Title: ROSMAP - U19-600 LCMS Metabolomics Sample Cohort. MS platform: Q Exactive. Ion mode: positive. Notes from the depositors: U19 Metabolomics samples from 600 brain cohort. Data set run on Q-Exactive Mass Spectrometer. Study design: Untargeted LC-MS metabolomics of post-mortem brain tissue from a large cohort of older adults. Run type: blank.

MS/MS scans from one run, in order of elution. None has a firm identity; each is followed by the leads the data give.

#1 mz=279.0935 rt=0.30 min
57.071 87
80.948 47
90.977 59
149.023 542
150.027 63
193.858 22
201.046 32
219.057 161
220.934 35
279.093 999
Ion formula C18H16OP+; adduct and structure open. This scan alone may not settle the call.

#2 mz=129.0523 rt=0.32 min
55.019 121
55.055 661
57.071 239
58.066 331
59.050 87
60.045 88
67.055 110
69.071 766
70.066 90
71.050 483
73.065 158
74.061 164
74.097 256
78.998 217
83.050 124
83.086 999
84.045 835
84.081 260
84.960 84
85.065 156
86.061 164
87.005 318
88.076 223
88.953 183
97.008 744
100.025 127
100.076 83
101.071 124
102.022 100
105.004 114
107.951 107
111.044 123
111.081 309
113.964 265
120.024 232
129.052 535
Losses from the precursor: C3H6 to 87.005. Small ions: 84.045 C4H6NO+, 73.065 C4H9O+.

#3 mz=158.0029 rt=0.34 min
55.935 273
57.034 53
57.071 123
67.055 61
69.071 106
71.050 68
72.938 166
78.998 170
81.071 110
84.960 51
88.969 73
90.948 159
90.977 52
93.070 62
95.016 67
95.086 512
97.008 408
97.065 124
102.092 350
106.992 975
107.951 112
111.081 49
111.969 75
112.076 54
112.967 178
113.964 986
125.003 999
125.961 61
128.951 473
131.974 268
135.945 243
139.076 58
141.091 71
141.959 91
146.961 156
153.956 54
Probably not a sample metabolite as such: iron adduct ion, FeC5H10O2+. This scan alone may not settle the call.

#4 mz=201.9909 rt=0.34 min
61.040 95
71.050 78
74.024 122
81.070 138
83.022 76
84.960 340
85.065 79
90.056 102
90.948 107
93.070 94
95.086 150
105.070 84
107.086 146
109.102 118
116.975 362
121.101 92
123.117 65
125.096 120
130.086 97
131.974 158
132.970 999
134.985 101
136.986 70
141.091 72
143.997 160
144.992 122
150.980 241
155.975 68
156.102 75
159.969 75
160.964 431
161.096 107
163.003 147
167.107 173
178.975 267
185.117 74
Reads as inorganic or metal-containing ion. This scan alone may not settle the call.

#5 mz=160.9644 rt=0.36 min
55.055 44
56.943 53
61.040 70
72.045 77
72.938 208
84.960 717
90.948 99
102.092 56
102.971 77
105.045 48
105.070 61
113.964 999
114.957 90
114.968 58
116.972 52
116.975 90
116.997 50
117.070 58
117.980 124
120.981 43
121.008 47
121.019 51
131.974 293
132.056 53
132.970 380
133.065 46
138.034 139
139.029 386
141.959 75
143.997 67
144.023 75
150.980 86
Reads as inorganic or metal-containing ion.

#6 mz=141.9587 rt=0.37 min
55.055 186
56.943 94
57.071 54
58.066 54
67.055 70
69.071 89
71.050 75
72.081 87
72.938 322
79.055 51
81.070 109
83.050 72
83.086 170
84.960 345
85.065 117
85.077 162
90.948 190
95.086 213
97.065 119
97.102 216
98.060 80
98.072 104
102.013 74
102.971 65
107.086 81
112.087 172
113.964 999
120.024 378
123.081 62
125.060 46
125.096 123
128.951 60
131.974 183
Probably not a sample metabolite as such: iron adduct ion, FeC3H4NO2+.

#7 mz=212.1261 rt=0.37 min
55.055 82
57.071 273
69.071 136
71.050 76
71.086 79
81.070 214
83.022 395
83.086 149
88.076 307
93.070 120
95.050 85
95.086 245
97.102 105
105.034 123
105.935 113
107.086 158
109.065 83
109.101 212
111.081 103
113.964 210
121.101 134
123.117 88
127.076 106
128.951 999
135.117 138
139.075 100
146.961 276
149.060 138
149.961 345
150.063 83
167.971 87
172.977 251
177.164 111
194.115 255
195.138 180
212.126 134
Losses from the precursor: H2O to 194.115. Small ions: 97.102 C7H13+, 88.076 C4H10NO+, 83.086 C6H11+, 71.086 C5H11+, 71.050 C4H7O+, 69.071 C5H9+.

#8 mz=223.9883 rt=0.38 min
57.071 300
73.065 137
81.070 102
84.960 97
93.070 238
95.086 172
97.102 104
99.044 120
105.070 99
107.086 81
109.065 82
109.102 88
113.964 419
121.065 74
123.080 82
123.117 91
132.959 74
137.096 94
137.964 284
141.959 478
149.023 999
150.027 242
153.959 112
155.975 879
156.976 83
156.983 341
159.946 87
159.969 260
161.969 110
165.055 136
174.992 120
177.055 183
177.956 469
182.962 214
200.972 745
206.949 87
Reads as inorganic or metal-containing ion. This scan alone may not settle the call.
